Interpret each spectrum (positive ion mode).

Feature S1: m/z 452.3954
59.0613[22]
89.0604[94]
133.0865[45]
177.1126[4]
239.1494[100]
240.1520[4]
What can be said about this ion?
Likely CCCCCCCCCCCCCCOCCOCCOCCOCCOCCO or a close isomer (C24H50O6, [M+NH4]+). Class: Organooxygen compounds. Confidence 0.74. Retention time: 149 s.
Candidates for C24H50O6 [M+NH4]+, with the chance of each: CCCCCCCCCCCCCCOCCOCCOCCOCCOCCO, p=0.74 | not listed, p=0.26
Annotated peaks: 239.1494: C10H23O6+

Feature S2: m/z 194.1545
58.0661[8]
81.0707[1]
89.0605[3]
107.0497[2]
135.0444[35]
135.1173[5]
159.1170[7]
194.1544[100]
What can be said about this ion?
Ion C12H20NO+, likely [M+H]+ of C12H19NO; structure open. Retention time: 152 s.

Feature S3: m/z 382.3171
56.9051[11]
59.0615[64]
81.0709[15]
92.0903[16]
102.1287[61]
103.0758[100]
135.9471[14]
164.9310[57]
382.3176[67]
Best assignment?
Low-mass fragments fit 103.0758 C5H11O2+, 102.1287 C6H16N+. Retention time: 153 s.

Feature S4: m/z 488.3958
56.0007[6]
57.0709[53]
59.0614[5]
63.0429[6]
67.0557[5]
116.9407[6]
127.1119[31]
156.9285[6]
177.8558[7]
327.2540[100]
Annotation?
Tentative composition C27H54NO6+. Retention time: 154 s.
Annotated peaks: 57.0709: C4H9+ | 127.1119: C8H15O+ | 327.2540: C19H35O4+

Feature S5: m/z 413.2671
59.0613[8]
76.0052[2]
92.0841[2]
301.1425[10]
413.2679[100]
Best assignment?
Ion C24H38NaO4+, likely [M+Na]+ of C24H38O4; structure open. Retention time: 154 s.

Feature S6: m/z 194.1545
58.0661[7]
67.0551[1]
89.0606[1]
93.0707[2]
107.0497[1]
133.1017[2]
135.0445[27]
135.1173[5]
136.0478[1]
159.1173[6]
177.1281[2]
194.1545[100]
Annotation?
Ion C12H20NO+, likely [M+H]+ of C12H19NO; structure open. Retention time: 162 s.

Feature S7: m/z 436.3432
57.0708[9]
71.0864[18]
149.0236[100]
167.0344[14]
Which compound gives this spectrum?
Ion C26H46NO4+, likely [M+NH4]+ of C26H42O4; structure open. Class: Benzene and substituted derivatives. Confidence 0.93. Retention time: 163 s.
Candidates for C26H42O4 [M+NH4]+, with the chance of each: Dinonyl phthalate, CCCCCCCCCOC(=O)c1ccccc1C(=O)OCCCCCCCCC, p=0.11 | Octyl decyl phthalate, CCCCCCCCCCOC(=O)c1ccccc1C(=O)OCCCCCCCC, p=0.05 | 1-O-heptyl 2-O-undecyl benzene-1,2-dicarboxylate, CCCCCCCCCCCOC(=O)c1ccccc1C(=O)OCCCCCCC, p=0.04 | bis(2-ethylheptyl) benzene-1,2-dicarboxylate, CCCCCC(CC)COC(=O)c1ccccc1C(=O)OCC(CC)CCCCC, p=0.03 | not listed, p=0.77
Annotated peaks: 57.0708: C4H9+ | 71.0864: C5H11+ | 149.0236: C8H5O3+ | 167.0344: C8H7O4+

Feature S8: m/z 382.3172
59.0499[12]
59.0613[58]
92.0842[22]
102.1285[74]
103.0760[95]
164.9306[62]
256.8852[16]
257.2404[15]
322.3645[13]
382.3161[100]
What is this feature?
Low-mass fragments fit 103.0760 C5H11O2+, 102.1285 C6H16N+, 59.0499 C3H7O+. Retention time: 170 s.

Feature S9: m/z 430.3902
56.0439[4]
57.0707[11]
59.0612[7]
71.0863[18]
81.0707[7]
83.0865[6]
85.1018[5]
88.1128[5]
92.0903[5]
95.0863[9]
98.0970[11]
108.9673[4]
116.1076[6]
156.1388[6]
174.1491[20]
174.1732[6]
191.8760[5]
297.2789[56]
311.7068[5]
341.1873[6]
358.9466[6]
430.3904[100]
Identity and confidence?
Ion C25H52NO4+, likely [M+H]+ of C25H51NO4; structure open. Class: Fatty Acyls. Confidence 0.92. Retention time: 170 s.
Candidates for C25H51NO4 [M+H]+, with the chance of each: CCCCCCCCCCCCCCCC(=O)OC(C)CN(CC(C)O)CC(C)O (in silico), p=0.19 | not listed, p=0.81
Annotated peaks: 57.0707: C4H9+ | 71.0863: C5H11+ | 81.0707: C6H9+ | 83.0865: C6H11+ | 85.1018: C6H13+ | 88.1128: C5H14N+ | 95.0863: C7H11+ | 98.0970: C6H12N+ | 116.1076: C6H14NO+ | 156.1388: C9H18NO+ | 174.1491: C9H20NO2+ | 430.3904: precursor

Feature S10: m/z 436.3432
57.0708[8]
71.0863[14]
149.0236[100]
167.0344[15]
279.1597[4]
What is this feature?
Ion C26H46NO4+, likely [M+NH4]+ of C26H42O4; structure open. Class: Benzene and substituted derivatives. Confidence 0.93. Retention time: 172 s.
Candidates for C26H42O4 [M+NH4]+, with the chance of each: Dinonyl phthalate, CCCCCCCCCOC(=O)c1ccccc1C(=O)OCCCCCCCCC, p=0.11 | Octyl decyl phthalate, CCCCCCCCCCOC(=O)c1ccccc1C(=O)OCCCCCCCC, p=0.05 | 1-O-heptyl 2-O-undecyl benzene-1,2-dicarboxylate, CCCCCCCCCCCOC(=O)c1ccccc1C(=O)OCCCCCCC, p=0.04 | bis(2-ethylheptyl) benzene-1,2-dicarboxylate, CCCCCC(CC)COC(=O)c1ccccc1C(=O)OCC(CC)CCCCC, p=0.03 | not listed, p=0.77
Annotated peaks: 57.0708: C4H9+ | 71.0863: C5H11+ | 149.0236: C8H5O3+ | 167.0344: C8H7O4+ | 279.1597: C16H23O4+

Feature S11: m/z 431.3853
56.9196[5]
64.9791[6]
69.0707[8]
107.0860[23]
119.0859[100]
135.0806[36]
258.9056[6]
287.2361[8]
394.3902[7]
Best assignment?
Low-mass fragments fit 119.0859 C9H11+, 107.0860 C8H11+, 69.0707 C5H9+. Ranked ion formulas (unconfirmed): C24H51N2O4+ (score 0.27, explains 65%). Retention time: 179 s.

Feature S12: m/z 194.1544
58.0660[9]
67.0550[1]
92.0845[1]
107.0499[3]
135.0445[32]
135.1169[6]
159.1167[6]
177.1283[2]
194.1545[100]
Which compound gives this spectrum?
Ion C12H20NO+, likely [M+H]+ of C12H19NO; structure open. Retention time: 182 s.

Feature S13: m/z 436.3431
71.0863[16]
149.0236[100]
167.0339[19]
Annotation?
Ion C26H46NO4+, likely [M+NH4]+ of C26H42O4; structure open. Class: Benzene and substituted derivatives. Confidence 0.93. Retention time: 189 s.
Candidates for C26H42O4 [M+NH4]+, with the chance of each: Dinonyl phthalate, CCCCCCCCCOC(=O)c1ccccc1C(=O)OCCCCCCCCC, p=0.11 | Octyl decyl phthalate, CCCCCCCCCCOC(=O)c1ccccc1C(=O)OCCCCCCCC, p=0.05 | 1-O-heptyl 2-O-undecyl benzene-1,2-dicarboxylate, CCCCCCCCCCCOC(=O)c1ccccc1C(=O)OCCCCCCC, p=0.04 | bis(2-ethylheptyl) benzene-1,2-dicarboxylate, CCCCCC(CC)COC(=O)c1ccccc1C(=O)OCC(CC)CCCCC, p=0.03 | not listed, p=0.77
Annotated peaks: 71.0863: C5H11+ | 149.0236: C8H5O3+ | 167.0339: C8H7O4+

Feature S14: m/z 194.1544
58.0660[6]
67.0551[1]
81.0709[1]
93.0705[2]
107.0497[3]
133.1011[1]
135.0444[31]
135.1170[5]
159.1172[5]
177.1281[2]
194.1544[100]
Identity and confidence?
Ion C12H20NO+, likely [M+H]+ of C12H19NO; structure open. Retention time: 190 s.

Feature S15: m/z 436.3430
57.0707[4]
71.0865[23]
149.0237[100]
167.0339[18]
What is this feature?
Ion C26H46NO4+, likely [M+NH4]+ of C26H42O4; structure open. Class: Benzene and substituted derivatives. Confidence 0.92. Retention time: 198 s.
Candidates for C26H42O4 [M+NH4]+, with the chance of each: Dinonyl phthalate, CCCCCCCCCOC(=O)c1ccccc1C(=O)OCCCCCCCCC, p=0.11 | Octyl decyl phthalate, CCCCCCCCCCOC(=O)c1ccccc1C(=O)OCCCCCCCC, p=0.05 | 1-O-heptyl 2-O-undecyl benzene-1,2-dicarboxylate, CCCCCCCCCCCOC(=O)c1ccccc1C(=O)OCCCCCCC, p=0.04 | bis(2-ethylheptyl) benzene-1,2-dicarboxylate, CCCCCC(CC)COC(=O)c1ccccc1C(=O)OCC(CC)CCCCC, p=0.03 | not listed, p=0.77
Annotated peaks: 57.0707: C4H9+ | 71.0865: C5H11+ | 149.0237: C8H5O3+ | 167.0339: C8H7O4+

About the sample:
Species: Homo sapiens
Study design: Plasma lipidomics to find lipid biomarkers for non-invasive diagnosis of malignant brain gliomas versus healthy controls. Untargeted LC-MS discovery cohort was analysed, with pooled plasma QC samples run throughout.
Extract: chloroform/methanol (2:1)
Material: plasma
Method: positive mode (ESI+)
Data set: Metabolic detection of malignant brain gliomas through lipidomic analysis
